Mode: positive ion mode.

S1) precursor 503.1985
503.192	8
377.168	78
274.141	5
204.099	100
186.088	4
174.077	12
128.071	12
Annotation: Small ions: 128.071 C6H10NO2+. Candidate ion formulas, none certain: C20H31N4O11+, score 0.27. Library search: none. Eluted at 136 s.

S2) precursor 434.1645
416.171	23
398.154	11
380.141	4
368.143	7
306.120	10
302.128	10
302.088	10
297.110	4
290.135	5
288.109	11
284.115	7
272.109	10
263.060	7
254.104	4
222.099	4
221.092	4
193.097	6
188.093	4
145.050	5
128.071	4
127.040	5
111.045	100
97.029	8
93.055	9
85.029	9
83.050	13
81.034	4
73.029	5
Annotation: Mass differences fit C6H10O4 to 288.109. Small ions: 111.045 C6H7O2+, 97.029 C5H5O2+, 93.055 C3H9O3+, 85.029 C4H5O2+, 83.050 C5H7O+, 73.029 C3H5O2+. No confident formula. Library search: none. Eluted at 136 s.

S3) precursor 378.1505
360.126	16
342.119	13
332.146	100 C13H22N3O7+ (loss of CH2O2)
314.134	21
298.130	55
296.125	8 C13H18N3O5+ (loss of CH6O4)
294.109	14 C13H16N3O5+ (loss of CH8O4)
286.142	6 C12H20N3O5+ (loss of C2H4O4)
280.119	24
262.108	8
252.087	14 C12H14NO5+
246.098	13 C10H16NO6+
239.103	7 C11H15N2O4+
234.098	13 C9H16NO6+
232.082	17 C9H14NO6+
217.083	7 C8H13N2O5+
216.087	39 C9H14NO5+
198.076	18 C9H12NO4+
186.076	10 C8H12NO4+
180.066	10 C9H10NO3+
154.087	28 C8H12NO2+
136.076	37 C8H10NO+
128.071	12 C6H10NO2+
111.045	23 C6H7O2+
95.050	7 C6H7O+
88.040	44 C3H6NO2+
85.029	8 C4H5O2+
70.066	26 C4H8N+
Annotation: C14H24N3O9+; most likely C14H23N3O9 as [M+H]+. No structure assigned. A better scan would help confirm this. (p = 0.76). Eluted at 136 s.

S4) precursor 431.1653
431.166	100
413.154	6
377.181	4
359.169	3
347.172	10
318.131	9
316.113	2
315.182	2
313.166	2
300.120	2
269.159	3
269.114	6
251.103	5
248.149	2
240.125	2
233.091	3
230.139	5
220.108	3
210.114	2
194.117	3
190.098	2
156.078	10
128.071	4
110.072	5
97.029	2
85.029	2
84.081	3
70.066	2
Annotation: Mass differences fit C6H10O5 to 269.114, C6H12O6 to 251.103. Small ions: 156.078 C6H10N3O2+, 110.072 C5H8N3+, 97.029 C5H5O2+, 85.029 C4H5O2+, 84.081 C5H10N+, 70.066 C4H8N+. No confident formula. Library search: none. Eluted at 137 s.

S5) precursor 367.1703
350.149	9
349.165	10
349.122	12
331.157	21
331.117	10
321.121	6
313.144	14
283.129	100 C13H19N2O5+ (loss of CH8O4)
283.094	24 C12H15N2O6+ (loss of C2H12O3)
271.101	6
269.114	6 C12H17N2O5+ (loss of C2H10O4)
216.124	17 C10H18NO4+
205.116	9
198.113	7 C10H16NO3+
193.098	14 C10H13N2O2+
184.061	12 C8H10NO4+
150.092	13 C9H12NO+
145.050	7 C6H9O4+
144.066	7 C6H10NO3+
127.040	14 C6H7O3+
126.056	10 C6H8NO2+
99.044	6 C5H7O2+
97.029	13 C5H5O2+
96.045	6 C5H6NO+
85.029	15 C4H5O2+
84.082	8 C5H10N+
81.034	14 C5H5O+
72.082	26 C4H10N+
Annotation: C14H27N2O9+; most likely C14H26N2O9 as [M+H]+. No structure assigned. Class: Carboxylic acids and derivatives. (p = 0.90). Eluted at 136 s.

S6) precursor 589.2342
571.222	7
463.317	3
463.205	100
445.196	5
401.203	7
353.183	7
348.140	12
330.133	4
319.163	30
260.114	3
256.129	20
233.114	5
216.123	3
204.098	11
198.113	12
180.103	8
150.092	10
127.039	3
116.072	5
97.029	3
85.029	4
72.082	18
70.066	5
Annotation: Small ions: 150.092 C9H12NO+, 72.082 C4H10N+, 70.066 C4H8N+. No confident formula. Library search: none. Eluted at 136 s.

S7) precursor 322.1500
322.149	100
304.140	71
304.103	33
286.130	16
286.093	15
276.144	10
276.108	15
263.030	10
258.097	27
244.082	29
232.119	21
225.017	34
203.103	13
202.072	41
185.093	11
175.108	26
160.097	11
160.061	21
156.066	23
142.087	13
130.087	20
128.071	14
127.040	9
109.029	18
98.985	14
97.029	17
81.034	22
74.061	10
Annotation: Mass differences fit 2 H2O to 286.130, C6H10O5 to 160.097, C6H12O6 to 142.087. Small ions: 160.097 C7H14NO3+, 160.061 C6H10NO4+, 142.087 C7H12NO2+, 130.087 C6H12NO2+, 128.071 C6H10NO2+, 127.040 C6H7O3+, 109.029 C6H5O2+, 97.029 C5H5O2+, 81.034 C5H5O+, 74.061 C3H8NO+. No confident formula. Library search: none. Eluted at 137 s.

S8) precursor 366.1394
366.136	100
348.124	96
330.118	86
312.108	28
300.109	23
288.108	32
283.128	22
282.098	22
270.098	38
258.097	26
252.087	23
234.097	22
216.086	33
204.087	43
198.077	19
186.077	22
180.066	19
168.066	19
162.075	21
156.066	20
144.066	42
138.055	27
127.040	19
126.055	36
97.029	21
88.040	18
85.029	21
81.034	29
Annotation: Mass differences fit C6H10O5 to 204.087, C6H12O6 to 186.077. Small ions: 168.066 C8H10NO3+, 156.066 C7H10NO3+, 144.066 C6H10NO3+, 138.055 C7H8NO2+, 127.040 C6H7O3+, 126.055 C6H8NO2+, 97.029 C5H5O2+, 88.040 C3H6NO2+, 85.029 C4H5O2+, 81.034 C5H5O+. No confident formula. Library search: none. Eluted at 137 s.

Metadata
Source given for the study: cereal vinegar sediment (food)
Mass spectrometer: Q Exactive HF-X
This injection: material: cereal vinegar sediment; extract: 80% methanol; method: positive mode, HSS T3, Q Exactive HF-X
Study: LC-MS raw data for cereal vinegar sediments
Tags: cereal vinegar sediment, LC-MS
